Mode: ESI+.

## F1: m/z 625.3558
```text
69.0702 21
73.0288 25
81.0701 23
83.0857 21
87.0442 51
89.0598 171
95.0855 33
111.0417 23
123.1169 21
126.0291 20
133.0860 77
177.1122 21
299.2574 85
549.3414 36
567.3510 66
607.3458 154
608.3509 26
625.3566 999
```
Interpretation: Best ion formula, uncertain: C31H54NaO11+. Another ion of the same compound would help confirm this. tR 5.2 min.
Peaks:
69.0702 = C5H9+
73.0288 = C3H5O2+
81.0701 = C6H9+
83.0857 = C6H11+
87.0442 = C4H7O2+
89.0598 = C4H9O2+
95.0855 = C7H11+
111.0417 = C4H8NaO2+
123.1169 = C9H15+
177.1122 = C8H17O4+
299.2574 = C18H35O3+
607.3458 = C31H52NaO10+ (loss of H2O)
625.3566 = C31H54NaO11+ (precursor)

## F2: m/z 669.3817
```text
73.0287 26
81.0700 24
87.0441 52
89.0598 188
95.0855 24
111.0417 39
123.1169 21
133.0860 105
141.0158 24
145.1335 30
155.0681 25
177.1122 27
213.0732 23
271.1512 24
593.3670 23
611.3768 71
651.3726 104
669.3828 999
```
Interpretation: Neutral losses: H2O to 651.3726. Low-mass fragments fit 123.1169 C9H15+, 95.0855 C7H11+, 89.0598 C4H9O2+, 87.0441 C4H7O2+, 81.0700 C6H9+, 73.0287 C3H5O2+. tR 5.2 min.

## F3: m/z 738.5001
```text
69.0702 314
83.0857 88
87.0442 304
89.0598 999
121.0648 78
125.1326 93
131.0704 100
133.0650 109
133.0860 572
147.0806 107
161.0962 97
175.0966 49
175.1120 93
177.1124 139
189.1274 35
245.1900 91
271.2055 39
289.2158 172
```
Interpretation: Low-mass fragments fit 131.0704 C6H11O3+, 125.1326 C9H17+, 89.0598 C4H9O2+, 87.0442 C4H7O2+, 83.0857 C6H11+, 69.0702 C5H9+. Ranked ion formulas (unconfirmed): C37H72NO13+ (97% of fragment height). tR 5.2 min.

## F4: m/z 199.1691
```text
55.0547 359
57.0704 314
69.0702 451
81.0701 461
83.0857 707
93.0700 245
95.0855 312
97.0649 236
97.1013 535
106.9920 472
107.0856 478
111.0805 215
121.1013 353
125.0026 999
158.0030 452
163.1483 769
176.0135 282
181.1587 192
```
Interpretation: Neutral losses: H2O to 181.1587, 2 H2O to 163.1483. Low-mass fragments fit 111.0805 C7H11O+, 97.1013 C7H13+, 97.0649 C6H9O+, 95.0855 C7H11+, 83.0857 C6H11+, 81.0701 C6H9+, 69.0702 C5H9+, 57.0704 C4H9+, 55.0547 C4H7+. tR 5.2 min.

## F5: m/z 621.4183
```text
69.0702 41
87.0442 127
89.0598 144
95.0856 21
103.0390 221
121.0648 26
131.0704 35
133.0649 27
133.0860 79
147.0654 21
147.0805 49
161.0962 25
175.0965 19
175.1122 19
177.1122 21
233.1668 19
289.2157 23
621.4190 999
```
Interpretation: Tentatively PPG (10), CC(O)COC(C)COC(C)COC(C)COC(C)COC(C)COC(C)COC(C)COC(C)COC(C)CO (C30H62O11, [M+Na]+). Likely class: Organooxygen compounds. Another ion of the same compound would help confirm this. tR 5.2 min.
Peaks:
69.0702 = C5H9+
87.0442 = C4H7O2+
89.0598 = C4H9O2+
95.0856 = C7H11+
103.0390 = C4H7O3+
121.0648 = C8H9O+
131.0704 = C6H11O3+
133.0649 = C9H9O+
147.0654 = C6H11O4+
147.0805 = C10H11O+
161.0962 = C11H13O+
175.0965 = C8H15O4+
175.1122 = C12H15O+
177.1122 = C8H17O4+
289.2157 = C19H29O2+
621.4190 = C30H62NaO11+ (precursor)

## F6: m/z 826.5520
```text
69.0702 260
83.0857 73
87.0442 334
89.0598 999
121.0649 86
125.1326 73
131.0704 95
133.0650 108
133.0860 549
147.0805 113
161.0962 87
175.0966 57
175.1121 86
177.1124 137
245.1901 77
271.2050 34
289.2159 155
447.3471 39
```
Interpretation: C41H80NO15+; most likely C41H76O15 as [M+NH4]+. No structure assigned. tR 5.2 min.
Peaks:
69.0702 = C5H9+
83.0857 = C6H11+
87.0442 = C4H7O2+
89.0598 = C4H9O2+
121.0649 = C8H9O+
125.1326 = C9H17+
131.0704 = C6H11O3+
133.0650 = C9H9O+
147.0805 = C10H11O+
161.0962 = C11H13O+
175.0966 = C8H15O4+
175.1121 = C12H15O+
177.1124 = C8H17O4+
245.1901 = C17H25O+
289.2159 = C19H29O2+

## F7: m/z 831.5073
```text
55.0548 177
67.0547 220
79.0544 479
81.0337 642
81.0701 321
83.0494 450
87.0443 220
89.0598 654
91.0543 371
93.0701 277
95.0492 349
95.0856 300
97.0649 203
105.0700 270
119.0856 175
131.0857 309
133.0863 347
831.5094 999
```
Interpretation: C41H76NaO15+; most likely C41H76O15 as [M+Na]+. No structure assigned. Another ion of the same compound would help confirm this. tR 5.2 min.
Peaks:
55.0548 = C4H7+
67.0547 = C5H7+
79.0544 = C6H7+
81.0337 = C5H5O+
81.0701 = C6H9+
83.0494 = C5H7O+
87.0443 = C4H7O2+
89.0598 = C4H9O2+
91.0543 = C7H7+
93.0701 = C7H9+
95.0492 = C6H7O+
95.0856 = C7H11+
97.0649 = C6H9O+
105.0700 = C8H9+
119.0856 = C9H11+
131.0857 = C10H11+
831.5094 = C41H76NaO15+ (precursor)

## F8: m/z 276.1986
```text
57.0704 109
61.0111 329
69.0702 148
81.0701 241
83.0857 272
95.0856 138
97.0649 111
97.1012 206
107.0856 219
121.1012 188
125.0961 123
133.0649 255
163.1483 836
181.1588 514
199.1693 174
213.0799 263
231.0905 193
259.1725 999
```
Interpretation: Neutral losses: NH3 to 259.1725. Ranked ion formulas (unconfirmed): C14H30NO2S+ (90% of fragment height). The first would be C14H29NO2S as [M+H]+. Under C14H30NO2S+: assigned ions: 259.1725 C14H27O2S+, 199.1693 C12H23O2+, 181.1588 C12H21O+, 163.1483 C12H19+, 125.0961 C8H13O+, 107.0856 C8H11+, 97.1012 C7H13+, 97.0649 C6H9O+, 95.0856 C7H11+, 83.0857 C6H11+, 81.0701 C6H9+, 69.0702 C5H9+, 61.0111 C2H5S+, 57.0704 C4H9+. tR 5.2 min.

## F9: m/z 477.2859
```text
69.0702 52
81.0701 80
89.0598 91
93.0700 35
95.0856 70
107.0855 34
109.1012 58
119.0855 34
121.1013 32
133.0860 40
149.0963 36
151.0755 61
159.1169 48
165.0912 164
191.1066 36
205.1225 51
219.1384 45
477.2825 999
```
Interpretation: Low-mass fragments fit 159.1169 C12H15+, 149.0963 C10H13O+, 119.0855 C9H11+, 109.1012 C8H13+, 107.0855 C8H11+, 95.0856 C7H11+, 93.0700 C7H9+, 89.0598 C4H9O2+, 81.0701 C6H9+, 69.0702 C5H9+. Ranked ion formulas (unconfirmed): C27H41O7+ (100% of fragment height). tR 5.2 min.

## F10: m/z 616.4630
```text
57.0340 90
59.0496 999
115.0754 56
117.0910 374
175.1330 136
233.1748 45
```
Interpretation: [M+NH4]+ of C30H62O11, probably PPG (10), CC(O)COC(C)COC(C)COC(C)COC(C)COC(C)COC(C)COC(C)COC(C)COC(C)CO. Likely class: Organooxygen compounds. tR 5.2 min.
Candidates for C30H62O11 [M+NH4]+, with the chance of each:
0.81 PPG (10), CC(O)COC(C)COC(C)COC(C)COC(C)COC(C)COC(C)COC(C)COC(C)COC(C)CO
0.06 CC(O)COC(C)COC(C)COC(C)COC(C)COCC(C)OCC(C)OCC(C)OCC(C)OCC(C)O
0.13 none of these
Peaks:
57.0340 = C3H5O+
59.0496 = C3H7O+
115.0754 = C6H11O2+
117.0910 = C6H13O2+
175.1330 = C9H19O3+
233.1748 = C12H25O4+

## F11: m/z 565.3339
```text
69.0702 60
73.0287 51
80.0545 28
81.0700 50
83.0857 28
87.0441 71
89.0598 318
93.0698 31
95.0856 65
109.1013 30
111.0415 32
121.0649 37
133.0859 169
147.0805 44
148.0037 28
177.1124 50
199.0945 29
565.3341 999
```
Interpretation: Low-mass fragments fit 121.0649 C8H9O+, 109.1013 C8H13+, 95.0856 C7H11+, 93.0698 C7H9+, 89.0598 C4H9O2+, 87.0441 C4H7O2+, 83.0857 C6H11+, 81.0700 C6H9+, 73.0287 C3H5O2+, 69.0702 C5H9+. tR 5.3 min.

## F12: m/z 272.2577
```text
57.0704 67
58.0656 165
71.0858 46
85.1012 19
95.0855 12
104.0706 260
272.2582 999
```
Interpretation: Likely 2-(Dodecyldimethylammonio)acetate, CCCCCCCCCCCC[N+](C)(C)CC(=O)[O-] or a close isomer (C16H33NO2, [M+H]+). tR 5.4 min.
Candidates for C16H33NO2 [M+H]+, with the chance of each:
0.82 2-(Dodecyldimethylammonio)acetate, CCCCCCCCCCCC[N+](C)(C)CC(=O)[O-]
0.18 none of these
Peaks:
57.0704 = C4H9+
58.0656 = C3H8N+
71.0858 = C5H11+
85.1012 = C6H13+
95.0855 = C7H11+
104.0706 = C4H10NO2+
272.2582 = C16H34NO2+ (precursor)

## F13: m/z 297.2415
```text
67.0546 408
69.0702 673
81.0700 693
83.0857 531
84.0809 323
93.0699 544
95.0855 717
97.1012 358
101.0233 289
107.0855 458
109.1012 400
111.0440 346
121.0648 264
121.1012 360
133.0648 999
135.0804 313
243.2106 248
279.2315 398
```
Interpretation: Neutral losses: H2O to 279.2315, 3 H2O to 243.2106. Low-mass fragments fit 109.1012 C8H13+, 107.0855 C8H11+, 101.0233 C4H5O3+, 97.1012 C7H13+, 95.0855 C7H11+, 93.0699 C7H9+, 84.0809 C5H10N+, 83.0857 C6H11+, 81.0700 C6H9+, 69.0702 C5H9+, 67.0546 C5H7+. tR 5.4 min.

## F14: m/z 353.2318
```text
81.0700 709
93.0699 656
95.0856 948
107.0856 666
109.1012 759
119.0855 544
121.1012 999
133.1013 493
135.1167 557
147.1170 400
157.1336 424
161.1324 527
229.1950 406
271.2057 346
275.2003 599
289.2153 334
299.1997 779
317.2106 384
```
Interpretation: Neutral losses: 2 H2O to 317.2106, 3 H2O to 299.1997, CH2O2 + H2O to 289.2153. Low-mass fragments fit 161.1324 C12H17+, 157.1336 C8H17N2O+, 147.1170 C11H15+, 135.1167 C10H15+, 119.0855 C9H11+, 109.1012 C8H13+, 107.0856 C8H11+, 95.0856 C7H11+, 93.0699 C7H9+, 81.0700 C6H9+. tR 5.4 min.

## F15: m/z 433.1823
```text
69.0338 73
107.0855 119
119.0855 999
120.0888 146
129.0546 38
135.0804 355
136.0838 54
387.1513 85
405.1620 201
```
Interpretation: Low-mass fragments fit 119.0855 C9H11+, 107.0855 C8H11+, 69.0338 C4H5O+. Ranked ion formulas (unconfirmed): C18H29N2O10+ (95% of fragment height). tR 5.5 min.

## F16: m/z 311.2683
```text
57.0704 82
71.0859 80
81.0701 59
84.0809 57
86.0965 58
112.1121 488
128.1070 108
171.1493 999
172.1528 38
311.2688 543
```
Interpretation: Best ion formula, uncertain: C18H35N2O2+. tR 5.5 min.
Peaks:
57.0704 = C4H9+
71.0859 = C5H11+
81.0701 = C6H9+
84.0809 = C5H10N+
86.0965 = C5H12N+
112.1121 = C7H14N+
128.1070 = C7H14NO+
171.1493 = C9H19N2O+
311.2688 = C18H35N2O2+ (precursor)

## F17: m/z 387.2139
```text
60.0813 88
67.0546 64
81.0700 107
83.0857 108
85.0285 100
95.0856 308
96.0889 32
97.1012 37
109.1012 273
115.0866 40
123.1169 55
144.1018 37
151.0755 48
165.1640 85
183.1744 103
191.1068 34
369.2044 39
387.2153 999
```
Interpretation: Best ion formula, uncertain: C21H32NaO5+. tR 5.5 min.
Peaks:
67.0546 = C5H7+
81.0700 = C6H9+
83.0857 = C6H11+
85.0285 = C4H5O2+
95.0856 = C7H11+
97.1012 = C7H13+
109.1012 = C8H13+
123.1169 = C9H15+
151.0755 = C9H11O2+
165.1640 = C12H21+
183.1744 = C12H23O+
191.1068 = C12H15O2+
369.2044 = C21H30NaO4+ (loss of H2O)
387.2153 = C21H32NaO5+ (precursor)

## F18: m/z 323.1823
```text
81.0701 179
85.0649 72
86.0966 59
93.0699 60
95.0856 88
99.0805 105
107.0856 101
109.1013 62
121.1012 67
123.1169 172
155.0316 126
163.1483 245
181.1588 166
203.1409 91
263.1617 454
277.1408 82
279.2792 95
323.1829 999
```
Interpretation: Neutral losses: C2H6O to 277.1408, C2H4O2 to 263.1617. Low-mass fragments fit 163.1483 C12H19+, 123.1169 C9H15+, 109.1013 C8H13+, 107.0856 C8H11+, 99.0805 C6H11O+, 95.0856 C7H11+, 93.0699 C7H9+, 86.0966 C5H12N+, 85.0649 C5H9O+, 81.0701 C6H9+. tR 5.5 min.

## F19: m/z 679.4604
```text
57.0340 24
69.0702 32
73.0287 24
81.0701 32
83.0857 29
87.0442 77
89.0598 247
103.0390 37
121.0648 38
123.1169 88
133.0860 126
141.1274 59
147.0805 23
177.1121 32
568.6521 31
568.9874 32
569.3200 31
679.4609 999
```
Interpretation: Tentatively PPG (11), CC(O)COC(C)COC(C)COC(C)COC(C)COC(C)COC(C)COC(C)COC(C)COC(C)COC(C)CO (C33H68O12, [M+Na]+). Another ion of the same compound would help confirm this. tR 5.5 min.
Peaks:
57.0340 = C3H5O+
69.0702 = C5H9+
73.0287 = C3H5O2+
81.0701 = C6H9+
83.0857 = C6H11+
87.0442 = C4H7O2+
89.0598 = C4H9O2+
103.0390 = C4H7O3+
121.0648 = C8H9O+
123.1169 = C9H15+
141.1274 = C9H17O+
147.0805 = C10H11O+
177.1121 = C8H17O4+
679.4609 = C33H68NaO12+ (precursor)

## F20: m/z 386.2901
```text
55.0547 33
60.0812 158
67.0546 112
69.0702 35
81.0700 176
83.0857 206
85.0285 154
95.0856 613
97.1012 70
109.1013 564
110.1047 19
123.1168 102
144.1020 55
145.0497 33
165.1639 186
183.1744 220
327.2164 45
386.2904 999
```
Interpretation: C21H40NO5+; most likely C21H39NO5 as [M+H]+. No structure assigned. tR 5.5 min.
Peaks:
55.0547 = C4H7+
60.0812 = C3H10N+
67.0546 = C5H7+
69.0702 = C5H9+
81.0700 = C6H9+
83.0857 = C6H11+
85.0285 = C4H5O2+
95.0856 = C7H11+
97.1012 = C7H13+
109.1013 = C8H13+
123.1168 = C9H15+
144.1020 = C7H14NO2+
145.0497 = C6H9O4+
165.1639 = C12H21+
183.1744 = C12H23O+
327.2164 = C18H31O5+ (loss of C3H9N)
386.2904 = C21H40NO5+ (precursor)

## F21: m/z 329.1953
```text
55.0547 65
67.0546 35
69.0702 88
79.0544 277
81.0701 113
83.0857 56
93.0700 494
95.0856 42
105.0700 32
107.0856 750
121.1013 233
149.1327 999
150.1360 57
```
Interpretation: C17H29O6+; most likely C17H28O6 as [M+H]+. No structure assigned. tR 5.5 min.
Peaks:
55.0547 = C4H7+
69.0702 = C5H9+
79.0544 = C6H7+
81.0701 = C6H9+
83.0857 = C6H11+
93.0700 = C7H9+
95.0856 = C7H11+
107.0856 = C8H11+
149.1327 = C11H17+

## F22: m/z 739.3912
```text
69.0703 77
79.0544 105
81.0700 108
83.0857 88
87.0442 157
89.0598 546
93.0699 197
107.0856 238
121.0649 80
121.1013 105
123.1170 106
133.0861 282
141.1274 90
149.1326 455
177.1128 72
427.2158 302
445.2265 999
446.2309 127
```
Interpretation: Low-mass fragments fit 149.1326 C11H17+, 123.1170 C9H15+, 121.0649 C8H9O+, 107.0856 C8H11+, 93.0699 C7H9+, 89.0598 C4H9O2+, 87.0442 C4H7O2+, 83.0857 C6H11+, 81.0700 C6H9+, 79.0544 C6H7+, 69.0703 C5H9+. Ranked ion formulas (unconfirmed): C38H59O14+ (100% of fragment height). tR 5.5 min.

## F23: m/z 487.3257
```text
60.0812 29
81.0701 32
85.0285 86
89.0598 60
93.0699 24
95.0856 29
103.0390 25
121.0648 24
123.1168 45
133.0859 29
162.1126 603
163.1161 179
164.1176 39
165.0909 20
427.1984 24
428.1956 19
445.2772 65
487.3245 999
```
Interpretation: Best ion formula, uncertain: C24H48NaO8+. Another ion of the same compound would help confirm this. tR 5.6 min.

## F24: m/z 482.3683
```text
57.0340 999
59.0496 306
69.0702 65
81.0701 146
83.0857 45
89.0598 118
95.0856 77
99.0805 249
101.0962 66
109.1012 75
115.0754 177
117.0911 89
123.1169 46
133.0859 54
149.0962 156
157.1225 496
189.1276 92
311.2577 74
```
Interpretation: C24H52NO8+; most likely C24H48O8 as [M+NH4]+. No structure assigned. tR 5.6 min.
Candidates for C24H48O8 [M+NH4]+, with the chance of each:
0.10 C=CCOCC(C)OCC(C)OCC(C)OCC(C)OCC(C)OCC(C)OCC(C)O (in silico)
0.08 1,5,9,13,17,21,25,29-octaoxacyclodotriacontane, C1COCCCOCCCOCCCOCCCOCCCOCCCOCCCOC1
0.82 none of these
Peaks:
57.0340 = C3H5O+
59.0496 = C3H7O+
69.0702 = C5H9+
81.0701 = C6H9+
83.0857 = C6H11+
89.0598 = C4H9O2+
95.0856 = C7H11+
99.0805 = C6H11O+
101.0962 = C6H13O+
109.1012 = C8H13+
115.0754 = C6H11O2+
117.0911 = C6H13O2+
123.1169 = C9H15+
149.0962 = C10H13O+
157.1225 = C9H17O2+
189.1276 = C13H17O+

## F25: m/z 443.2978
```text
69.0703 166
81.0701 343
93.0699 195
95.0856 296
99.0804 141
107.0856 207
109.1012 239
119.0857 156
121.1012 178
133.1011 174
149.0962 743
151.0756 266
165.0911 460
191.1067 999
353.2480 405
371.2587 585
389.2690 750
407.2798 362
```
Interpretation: Best ion formula, uncertain: C24H43O7+. A better scan would help confirm this. tR 5.6 min.
Candidates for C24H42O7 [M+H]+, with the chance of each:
0.19 Ascorbyl stearate, CCCCCCCCCCCCCCCCCC(=O)OCC(O)C1OC(=O)C(O)=C1O
0.81 none of these
Peaks:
69.0703 = C5H9+
81.0701 = C6H9+
93.0699 = C7H9+
95.0856 = C7H11+
99.0804 = C6H11O+
107.0856 = C8H11+
109.1012 = C8H13+
119.0857 = C9H11+
149.0962 = C10H13O+
151.0756 = C9H11O2+
165.0911 = C10H13O2+
191.1067 = C12H15O2+
353.2480 = C24H33O2+ (loss of H10O5)
371.2587 = C24H35O3+ (loss of H8O4)
389.2690 = C24H37O4+ (loss of 3 H2O)
407.2798 = C24H39O5+ (loss of 2 H2O)

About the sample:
Sample origin: Homo sapiens
Mass spectrometer: Q Exactive
Study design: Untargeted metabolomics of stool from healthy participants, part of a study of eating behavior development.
Clinical group: healthy
Method: C18 RP-UHPLC, Q Exactive, positive mode
Extract: ethanol-water (9:1)
Material: stool
Study: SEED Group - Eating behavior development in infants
